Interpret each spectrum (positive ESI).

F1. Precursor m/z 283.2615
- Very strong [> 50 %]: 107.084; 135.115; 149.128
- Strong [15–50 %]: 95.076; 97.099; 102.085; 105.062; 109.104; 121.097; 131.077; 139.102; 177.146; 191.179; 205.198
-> Tentative composition C18H35O2+. Much of the strong signal is not assigned to this ion. It comes off at 7.6 min.

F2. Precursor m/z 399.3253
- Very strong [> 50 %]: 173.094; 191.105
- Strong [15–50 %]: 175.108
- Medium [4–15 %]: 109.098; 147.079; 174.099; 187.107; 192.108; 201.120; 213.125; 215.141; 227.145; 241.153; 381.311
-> Precursor loses H2O to 381.311. Tentative composition C27H43O2+. This spectrum alone may not be enough to confirm it. It comes off at 7.6 min.

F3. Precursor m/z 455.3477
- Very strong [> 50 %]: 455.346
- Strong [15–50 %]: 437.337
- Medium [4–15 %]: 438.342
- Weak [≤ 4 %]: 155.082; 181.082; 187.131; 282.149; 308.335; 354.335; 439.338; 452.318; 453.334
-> Tentative composition C30H47O3+. This spectrum alone may not be enough to confirm it. It comes off at 7.7 min.

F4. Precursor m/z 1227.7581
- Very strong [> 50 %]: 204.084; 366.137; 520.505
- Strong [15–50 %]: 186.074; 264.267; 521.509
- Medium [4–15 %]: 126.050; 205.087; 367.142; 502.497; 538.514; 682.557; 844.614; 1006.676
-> Assigned ions: 1006.676 C49H100NO19+, 502.497 C34H64NO+, 366.137 C14H24NO10+, 264.267 C18H34N+, 204.084 C8H14NO5+, 186.074 C8H12NO4+. Tentatively CCCCCCCCCCCCCC=CC(O)C(COC1OC(CO)C(OC2OC(COC3OC(CO)C(O)C(O)C3NC(C)=O)C(O)C(OC3OC(CO)C(O)C(O)C3O)C2O)C(O)C1O)NC(=O)CCCCCCCCCCCCCCC or a related isomer (C60H110N2O23, [M+H]+). It comes off at 7.9 min.

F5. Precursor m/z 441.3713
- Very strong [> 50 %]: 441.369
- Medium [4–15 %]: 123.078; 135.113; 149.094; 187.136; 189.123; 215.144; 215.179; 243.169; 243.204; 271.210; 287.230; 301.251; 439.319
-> Tentative composition C30H49O2+. This scan alone may not settle the call. It comes off at 7.9 min.

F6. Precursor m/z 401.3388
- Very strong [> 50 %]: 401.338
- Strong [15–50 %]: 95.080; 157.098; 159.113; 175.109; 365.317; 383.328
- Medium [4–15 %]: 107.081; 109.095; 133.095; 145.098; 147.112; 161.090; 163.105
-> Precursor loses 2 H2O to 365.317. Fragments: 383.328 C27H43O+, 175.109 C12H15O+. Ion formula C27H45O2+; adduct and structure open. It comes off at 8.0 min.

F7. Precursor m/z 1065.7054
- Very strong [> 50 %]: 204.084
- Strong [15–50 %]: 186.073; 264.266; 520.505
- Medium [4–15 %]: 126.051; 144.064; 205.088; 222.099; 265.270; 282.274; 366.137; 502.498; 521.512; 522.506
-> Main product ions: 502.498 C34H64NO+, 366.137 C14H24NO10+, 264.266 C18H34N+, 204.084 C8H14NO5+, 186.073 C8H12NO4+, 144.064 C6H10NO3+. Tentatively CCCCCCCCCCCCCC=CC(O)C(COC1OC(CO)C(OC2OC(CO)C(O)C(OC3OC(CO)C(O)C(O)C3NC(C)=O)C2O)C(O)C1O)NC(=O)CCCCCCCCCCCCCCC or a related isomer (C54H100N2O18, [M+H]+). Likely class: Sphingolipids. It comes off at 8.1 min.
Ranked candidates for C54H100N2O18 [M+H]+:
- CCCCCCCCCCCCCC=CC(O)C(COC1OC(CO)C(OC2OC(CO)C(O)C(OC3OC(CO)C(O)C(O)C3NC(C)=O)C2O)C(O)C1O)NC(=O)CCCCCCCCCCCCCCC (0.18)
- GA2 d18:1/16:0, CCCCCCCCCCCCCC=CC(O)C(COC1OC(CO)C(OC2OC(CO)C(OC3OC(CO)C(O)C(O)C3NC(C)=O)C(O)C2O)C(O)C1O)NC(=O)CCCCCCCCCCCCCCC (0.17)
- not listed (0.65)

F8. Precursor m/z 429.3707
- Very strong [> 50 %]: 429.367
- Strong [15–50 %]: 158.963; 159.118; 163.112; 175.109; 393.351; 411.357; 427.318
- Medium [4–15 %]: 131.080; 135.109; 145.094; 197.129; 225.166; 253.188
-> Precursor loses H2O to 411.357. Fragment formulas: 411.357 C29H47O+, 393.351 C29H45+, 175.109 C12H15O+, 163.112 C11H15O+. Ion formula C29H49O2+; adduct and structure open. It comes off at 8.4 min.

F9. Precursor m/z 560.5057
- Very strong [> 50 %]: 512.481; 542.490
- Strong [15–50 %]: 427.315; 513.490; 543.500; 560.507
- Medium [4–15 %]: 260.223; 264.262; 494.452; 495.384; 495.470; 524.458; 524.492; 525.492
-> Precursor loses H2O to 542.490. Ranked ion formulas (unconfirmed): C36H66NO3+ 0.29. It comes off at 8.4 min.

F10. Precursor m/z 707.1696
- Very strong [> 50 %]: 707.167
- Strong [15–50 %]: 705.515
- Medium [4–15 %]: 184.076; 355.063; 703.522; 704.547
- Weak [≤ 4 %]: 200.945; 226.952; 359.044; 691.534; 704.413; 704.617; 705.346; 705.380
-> Likely siloxane background ion. This scan alone may not settle the call. It comes off at 8.6 min.

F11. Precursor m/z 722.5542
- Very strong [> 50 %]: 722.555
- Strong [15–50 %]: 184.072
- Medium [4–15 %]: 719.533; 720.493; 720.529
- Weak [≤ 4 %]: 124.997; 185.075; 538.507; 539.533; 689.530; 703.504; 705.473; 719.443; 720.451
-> Ranked ion formulas (unconfirmed): C42H76NO8+ 0.29. It comes off at 8.6 min.

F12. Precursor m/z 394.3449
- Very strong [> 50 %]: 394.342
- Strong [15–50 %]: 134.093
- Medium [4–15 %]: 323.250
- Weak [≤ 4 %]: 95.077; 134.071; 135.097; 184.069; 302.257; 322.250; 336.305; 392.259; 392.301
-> Ion formula C28H44N+; adduct and structure open. This scan alone may not settle the call. It comes off at 8.7 min.

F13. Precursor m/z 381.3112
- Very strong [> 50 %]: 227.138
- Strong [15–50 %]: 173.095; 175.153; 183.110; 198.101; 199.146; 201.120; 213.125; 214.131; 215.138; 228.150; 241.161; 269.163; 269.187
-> Ranked ion formulas (unconfirmed): C22H41N2O3+ 0.24; C25H42NaO+ 0.11. It comes off at 8.9 min.

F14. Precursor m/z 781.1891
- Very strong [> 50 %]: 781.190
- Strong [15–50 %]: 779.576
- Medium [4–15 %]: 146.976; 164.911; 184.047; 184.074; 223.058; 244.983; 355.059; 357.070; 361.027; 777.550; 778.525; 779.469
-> Likely siloxane background ion. This scan alone may not settle the call. It comes off at 9.0 min.

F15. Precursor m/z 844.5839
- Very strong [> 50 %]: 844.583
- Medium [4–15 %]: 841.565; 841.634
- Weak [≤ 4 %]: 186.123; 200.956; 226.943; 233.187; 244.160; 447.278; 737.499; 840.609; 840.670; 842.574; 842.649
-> Tentative composition C47H84NNaO8P+. Another ion of the same compound would help confirm this. It comes off at 9.0 min.

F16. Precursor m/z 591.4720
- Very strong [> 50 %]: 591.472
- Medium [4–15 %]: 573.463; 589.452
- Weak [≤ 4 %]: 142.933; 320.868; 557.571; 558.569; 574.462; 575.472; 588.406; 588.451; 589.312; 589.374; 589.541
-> Ion formula C38H64NaO3+; adduct and structure open. Another ion of the same compound would help confirm this. It comes off at 9.0 min.

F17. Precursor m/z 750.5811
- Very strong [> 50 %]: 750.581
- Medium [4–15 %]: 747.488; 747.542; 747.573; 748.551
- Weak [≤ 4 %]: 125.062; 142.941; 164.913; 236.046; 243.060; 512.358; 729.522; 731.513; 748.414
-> Tentative composition C44H80NO8+. This scan alone may not settle the call. It comes off at 9.1 min.

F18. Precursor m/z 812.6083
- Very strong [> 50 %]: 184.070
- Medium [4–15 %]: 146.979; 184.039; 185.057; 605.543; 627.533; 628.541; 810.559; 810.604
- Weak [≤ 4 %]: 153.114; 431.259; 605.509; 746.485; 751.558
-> Assigned ions: 627.533 C41H71O4+, 605.543 C39H73O4+, 184.039 C11H6NO2+. Tentative composition C46H87NO8P+. It comes off at 9.2 min.

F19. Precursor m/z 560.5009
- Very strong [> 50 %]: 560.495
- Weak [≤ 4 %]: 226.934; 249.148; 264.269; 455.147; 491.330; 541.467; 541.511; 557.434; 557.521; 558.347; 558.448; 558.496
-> Ion formula C34H67NNaO3+; adduct and structure open. Another ion of the same compound would help confirm this. It comes off at 9.4 min.

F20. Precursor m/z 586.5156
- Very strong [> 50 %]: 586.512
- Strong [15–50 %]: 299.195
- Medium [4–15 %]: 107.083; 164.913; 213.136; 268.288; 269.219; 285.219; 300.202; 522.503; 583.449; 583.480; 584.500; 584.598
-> Tentatively the lipid Cer 36:2;O2 (C36H69NO3, [M+Na]+). Another ion of the same compound would help confirm this. It comes off at 9.4 min.

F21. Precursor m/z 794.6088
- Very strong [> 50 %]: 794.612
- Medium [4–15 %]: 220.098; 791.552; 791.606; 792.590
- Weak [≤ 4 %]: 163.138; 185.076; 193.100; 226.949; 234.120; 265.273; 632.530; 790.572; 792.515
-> Tentative composition C44H85NNaO9+. Another ion of the same compound would help confirm this. It comes off at 9.5 min.

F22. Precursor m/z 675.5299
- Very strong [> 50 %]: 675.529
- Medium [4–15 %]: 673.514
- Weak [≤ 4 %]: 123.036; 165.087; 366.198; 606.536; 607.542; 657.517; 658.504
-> Likely inorganic or metal-containing ion. It comes off at 9.6 min.

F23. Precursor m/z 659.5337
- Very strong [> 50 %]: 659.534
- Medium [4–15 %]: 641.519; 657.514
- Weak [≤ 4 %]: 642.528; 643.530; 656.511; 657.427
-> Likely inorganic or metal-containing ion. It comes off at 9.8 min.

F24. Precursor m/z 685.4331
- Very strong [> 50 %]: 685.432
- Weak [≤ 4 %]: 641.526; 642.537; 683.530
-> Tentative composition C42H63NaO4P+. Another ion of the same compound would help confirm this. It comes off at 9.8 min.

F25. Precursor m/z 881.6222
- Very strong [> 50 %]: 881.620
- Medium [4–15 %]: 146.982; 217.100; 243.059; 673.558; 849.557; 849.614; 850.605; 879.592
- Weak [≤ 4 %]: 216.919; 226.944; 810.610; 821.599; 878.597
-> Precursor loses C2H4O2 to 821.599. It comes off at 9.8 min.

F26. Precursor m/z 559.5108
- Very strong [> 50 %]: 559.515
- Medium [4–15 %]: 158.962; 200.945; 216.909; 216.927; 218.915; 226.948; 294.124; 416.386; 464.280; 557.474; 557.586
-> Likely inorganic or metal-containing ion. This scan alone may not settle the call. It comes off at 9.8 min.

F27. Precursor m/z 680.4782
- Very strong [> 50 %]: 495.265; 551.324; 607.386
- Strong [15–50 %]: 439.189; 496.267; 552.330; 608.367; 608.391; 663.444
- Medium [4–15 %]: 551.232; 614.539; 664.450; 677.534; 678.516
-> Precursor loses NH3 to 663.444. Fragments: 551.324 C34H48O4P+, 495.265 C30H40O4P+. Likely Tris(2,4-di-tert-butylphenyl)phosphate, CC(C)(C)c1ccc(OP(=O)(Oc2ccc(C(C)(C)C)cc2C(C)(C)C)Oc2ccc(C(C)(C)C)cc2C(C)(C)C)c(C(C)(C)C)c1 (C42H63O4P, [M+NH4]+). Likely class: Organic phosphoric acids and derivatives. It comes off at 9.9 min.
Ranked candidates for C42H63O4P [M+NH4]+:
- Tris(2,4-di-tert-butylphenyl)phosphate, CC(C)(C)c1ccc(OP(=O)(Oc2ccc(C(C)(C)C)cc2C(C)(C)C)Oc2ccc(C(C)(C)C)cc2C(C)(C)C)c(C(C)(C)C)c1 (0.77)
- not listed (0.23)

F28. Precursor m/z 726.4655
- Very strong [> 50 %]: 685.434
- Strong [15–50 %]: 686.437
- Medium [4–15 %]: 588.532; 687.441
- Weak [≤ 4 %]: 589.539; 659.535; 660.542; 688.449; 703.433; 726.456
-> Tentative composition C32H74NO12P2+. Another ion of the same compound would help confirm this. It comes off at 9.9 min.

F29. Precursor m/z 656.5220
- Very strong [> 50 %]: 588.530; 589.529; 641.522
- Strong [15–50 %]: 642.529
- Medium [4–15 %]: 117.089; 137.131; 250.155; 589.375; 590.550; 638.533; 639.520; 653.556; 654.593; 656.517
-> Likely inorganic or metal-containing ion. This scan alone may not settle the call. It comes off at 9.9 min.

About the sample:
Source given for the study: animalia
Instrument: maXis
Preparation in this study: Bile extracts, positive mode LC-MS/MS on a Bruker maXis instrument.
Method: positive mode LC-MS/MS, maXis
Material: bile
Title: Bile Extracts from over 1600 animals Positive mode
